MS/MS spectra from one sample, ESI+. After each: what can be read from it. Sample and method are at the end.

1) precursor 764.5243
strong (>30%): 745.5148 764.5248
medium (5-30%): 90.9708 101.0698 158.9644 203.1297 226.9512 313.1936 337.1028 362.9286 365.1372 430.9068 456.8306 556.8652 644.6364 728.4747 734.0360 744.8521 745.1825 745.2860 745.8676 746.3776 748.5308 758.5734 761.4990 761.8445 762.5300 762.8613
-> Best ion formula, uncertain: C43H75NO8P+. A better scan would help confirm this. Retention 529 s.

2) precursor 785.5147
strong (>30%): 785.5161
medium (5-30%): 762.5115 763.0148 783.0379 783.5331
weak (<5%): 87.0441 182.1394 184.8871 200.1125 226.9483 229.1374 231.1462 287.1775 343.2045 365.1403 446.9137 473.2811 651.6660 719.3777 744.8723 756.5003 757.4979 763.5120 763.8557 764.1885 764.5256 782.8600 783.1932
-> Fragments with one fitting formula: 87.0441 C4H7O2+. No formula scored well. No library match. Retention 531 s.

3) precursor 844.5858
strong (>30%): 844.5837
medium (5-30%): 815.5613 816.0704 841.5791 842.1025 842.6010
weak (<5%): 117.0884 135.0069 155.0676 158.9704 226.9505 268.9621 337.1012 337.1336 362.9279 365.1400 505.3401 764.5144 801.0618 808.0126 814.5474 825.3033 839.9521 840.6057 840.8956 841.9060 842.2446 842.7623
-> Tentatively the lipid PE 44:8 (C49H82NO8P, [M+H]+). Retention 531 s.

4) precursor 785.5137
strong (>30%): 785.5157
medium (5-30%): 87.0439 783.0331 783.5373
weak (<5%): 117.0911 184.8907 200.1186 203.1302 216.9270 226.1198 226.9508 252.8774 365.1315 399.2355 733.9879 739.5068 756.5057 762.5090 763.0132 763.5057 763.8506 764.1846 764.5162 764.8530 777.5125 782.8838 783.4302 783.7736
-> Fragments with one fitting formula: 117.0911 C6H13O2+, 87.0439 C4H7O2+. No formula scored well. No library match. Retention 531 s.

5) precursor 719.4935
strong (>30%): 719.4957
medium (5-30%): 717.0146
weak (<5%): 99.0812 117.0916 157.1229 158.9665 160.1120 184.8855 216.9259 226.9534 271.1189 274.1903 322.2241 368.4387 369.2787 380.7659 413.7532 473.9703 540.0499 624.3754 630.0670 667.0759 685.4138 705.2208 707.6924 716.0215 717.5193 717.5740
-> Fragments with one fitting formula: 160.1120 C11H14N+, 157.1229 C9H17O2+, 117.0916 C6H13O2+, 99.0812 C6H11O+. No formula scored well. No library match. Retention 533 s.

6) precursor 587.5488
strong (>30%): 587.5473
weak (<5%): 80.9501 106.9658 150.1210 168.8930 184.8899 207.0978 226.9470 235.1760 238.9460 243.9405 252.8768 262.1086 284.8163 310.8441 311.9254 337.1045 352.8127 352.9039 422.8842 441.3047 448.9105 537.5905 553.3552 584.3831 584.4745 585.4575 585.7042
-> The ion is C36H72N2NaO2+. Another ion of the same compound would help confirm this. Retention 536 s.

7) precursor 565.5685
strong (>30%): 282.2792 [C18H36NO+] 310.3116 [C20H40NO+] 565.5659 [C36H73N2O2+ (precursor)]
medium (5-30%): 90.9762 158.9634 175.1303 184.8915 186.1247 206.1316 226.9500 227.9576 267.1715 273.1903 281.2939 [C18H37N2+] 283.2819 299.3068 [C18H39N2O+] 309.3239 311.3173 327.3371 [C20H43N2O+] 331.2149 342.2253 362.9254 380.2466 409.2656 438.2914 447.2970 562.3332 563.3696
-> Best ion formula, uncertain: C36H73N2O2+. Retention 537 s.
Chance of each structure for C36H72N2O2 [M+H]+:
N-[2-(hexadecanoylamino)ethyl]octadecanamide, CCCCCCCCCCCCCCCCCC(=O)NCCNC(=O)CCCCCCCCCCCCCCC (0.21)
N-[4-(hexadecanoylamino)butyl]hexadecanamide, CCCCCCCCCCCCCCCC(=O)NCCCCNC(=O)CCCCCCCCCCCCCCC (0.06)
other (0.73)

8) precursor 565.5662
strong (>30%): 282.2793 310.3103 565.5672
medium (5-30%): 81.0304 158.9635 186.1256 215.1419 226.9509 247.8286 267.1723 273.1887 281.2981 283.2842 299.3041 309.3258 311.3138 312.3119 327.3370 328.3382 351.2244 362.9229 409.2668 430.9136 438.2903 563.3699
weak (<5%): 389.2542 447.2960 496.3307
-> Best ion formula, uncertain: C36H73N2O2+. Retention 539 s.

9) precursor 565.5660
strong (>30%): 282.2791 [C18H36NO+] 310.3091 [C20H40NO+] 565.5685 [C36H73N2O2+ (precursor)]
medium (5-30%): 158.9629 186.1189 226.9482 228.8188 244.1641 248.1621 273.1871 281.2939 [C18H37N2+] 283.2853 299.3076 309.3242 [C20H41N2+] 311.3130 312.3173 327.3401 362.9283 438.2882 447.2967 563.3792
weak (<5%): 90.9748 117.0896 175.1359 215.1414 310.2427 380.2491 430.9135
-> Likely N-[2-(hexadecanoylamino)ethyl]octadecanamide, CCCCCCCCCCCCCCCCCC(=O)NCCNC(=O)CCCCCCCCCCCCCCC or a close isomer (C36H72N2O2, [M+H]+). Likely class: Fatty Acyls. A better scan would help confirm this. Retention 540 s.
Chance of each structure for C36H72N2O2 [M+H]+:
N-[2-(hexadecanoylamino)ethyl]octadecanamide, CCCCCCCCCCCCCCCCCC(=O)NCCNC(=O)CCCCCCCCCCCCCCC (0.71)
other (0.29)

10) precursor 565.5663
strong (>30%): 282.2786 [C18H36NO+] 310.3111 [C20H40NO+] 565.5650 [C36H73N2O2+ (precursor)]
medium (5-30%): 158.9648 226.9500 281.2950 [C18H37N2+] 282.2279 283.2820 299.3053 [C18H39N2O+] 309.3247 [C20H41N2+] 311.3131 327.3398 328.3361 362.9257 380.7445 409.2641 430.9182 447.2992 505.3206 563.3631
weak (<5%): 117.0910 186.1229 233.1818 244.1668 267.1770 300.3073 429.2859 467.3071
-> Likely N-[2-(hexadecanoylamino)ethyl]octadecanamide, CCCCCCCCCCCCCCCCCC(=O)NCCNC(=O)CCCCCCCCCCCCCCC or a close isomer (C36H72N2O2, [M+H]+). Likely class: Fatty Acyls. A better scan would help confirm this. Retention 541 s.
Chance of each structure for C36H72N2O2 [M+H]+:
N-[2-(hexadecanoylamino)ethyl]octadecanamide, CCCCCCCCCCCCCCCCCC(=O)NCCNC(=O)CCCCCCCCCCCCCCC (0.71)
other (0.29)

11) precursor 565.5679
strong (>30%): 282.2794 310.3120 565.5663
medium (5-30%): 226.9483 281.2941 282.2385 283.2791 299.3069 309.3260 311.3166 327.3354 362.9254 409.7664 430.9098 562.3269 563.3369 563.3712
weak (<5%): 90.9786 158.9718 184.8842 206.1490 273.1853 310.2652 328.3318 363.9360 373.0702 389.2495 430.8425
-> The ion is C36H73N2O2+. A better scan would help confirm this. Retention 542 s.

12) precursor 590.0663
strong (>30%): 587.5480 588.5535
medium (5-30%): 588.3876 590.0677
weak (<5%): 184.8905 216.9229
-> Reads as inorganic or metal-containing ion. A better scan would help confirm this. Retention 542 s.

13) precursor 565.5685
strong (>30%): 282.2792 [C18H36NO+] 310.3097 [C20H40NO+] 565.5659 [C36H73N2O2+ (precursor)]
medium (5-30%): 90.9756 158.9649 184.8876 226.9490 249.1552 281.2921 283.2784 299.3046 [C18H39N2O+] 309.3269 [C20H41N2+] 311.3149 327.3322 328.3399 362.9258 563.3299 563.3766
weak (<5%): 81.0324 136.1358 213.1114 247.8240 282.2366 352.8120 389.2522 430.9158 467.3102 547.5574
-> [M+H]+ of C36H72N2O2; a weak lead is N-[2-(hexadecanoylamino)ethyl]octadecanamide, CCCCCCCCCCCCCCCCCC(=O)NCCNC(=O)CCCCCCCCCCCCCCC or something close to it. A better scan would help confirm this. Retention 543 s.
Chance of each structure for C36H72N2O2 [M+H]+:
N-[2-(hexadecanoylamino)ethyl]octadecanamide, CCCCCCCCCCCCCCCCCC(=O)NCCNC(=O)CCCCCCCCCCCCCCC (0.66)
other (0.34)

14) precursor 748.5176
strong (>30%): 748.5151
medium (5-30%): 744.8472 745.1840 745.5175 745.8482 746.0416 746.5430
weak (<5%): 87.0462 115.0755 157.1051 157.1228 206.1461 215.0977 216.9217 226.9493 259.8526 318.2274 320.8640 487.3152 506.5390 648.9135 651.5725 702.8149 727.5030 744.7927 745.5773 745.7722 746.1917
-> Fragments with one fitting formula: 157.1228 C9H17O2+, 115.0755 C6H11O2+. No formula scored well. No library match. Retention 545 s.

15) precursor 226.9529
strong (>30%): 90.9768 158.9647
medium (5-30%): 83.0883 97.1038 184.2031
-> Probably not a sample metabolite as such: salt cluster ion, C3HO4F3Na3+. Retention 549 s.

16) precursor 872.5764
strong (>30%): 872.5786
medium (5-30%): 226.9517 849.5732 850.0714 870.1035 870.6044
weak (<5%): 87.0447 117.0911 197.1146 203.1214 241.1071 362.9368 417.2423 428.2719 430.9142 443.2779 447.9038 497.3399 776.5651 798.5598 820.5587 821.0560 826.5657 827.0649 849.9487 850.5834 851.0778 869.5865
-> Fragments with one fitting formula: 117.0911 C6H13O2+, 87.0447 C4H7O2+. No formula scored well. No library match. Retention 560 s.

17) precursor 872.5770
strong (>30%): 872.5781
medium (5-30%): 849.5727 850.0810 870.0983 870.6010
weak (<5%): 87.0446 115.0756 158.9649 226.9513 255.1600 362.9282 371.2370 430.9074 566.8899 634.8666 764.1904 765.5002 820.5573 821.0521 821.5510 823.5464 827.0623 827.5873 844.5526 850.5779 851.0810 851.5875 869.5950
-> Fragments with one fitting formula: 115.0756 C6H11O2+, 87.0446 C4H7O2+. No formula scored well. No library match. Retention 562 s.

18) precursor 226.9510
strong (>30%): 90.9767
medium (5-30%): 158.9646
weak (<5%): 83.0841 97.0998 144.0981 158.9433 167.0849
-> Probably not a sample metabolite as such: salt cluster ion, C3HO4F3Na3+. Retention 565 s.

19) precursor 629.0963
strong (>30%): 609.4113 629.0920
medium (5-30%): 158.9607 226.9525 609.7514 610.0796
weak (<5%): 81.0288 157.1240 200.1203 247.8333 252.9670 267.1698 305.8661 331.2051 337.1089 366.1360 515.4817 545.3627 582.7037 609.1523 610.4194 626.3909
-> Reads as inorganic or metal-containing ion. A better scan would help confirm this. Retention 565 s.

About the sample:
Species: Homo sapiens
Mass spectrometer: maXis
Sample metadata: material: feces
Dataset: Danone fermentation study
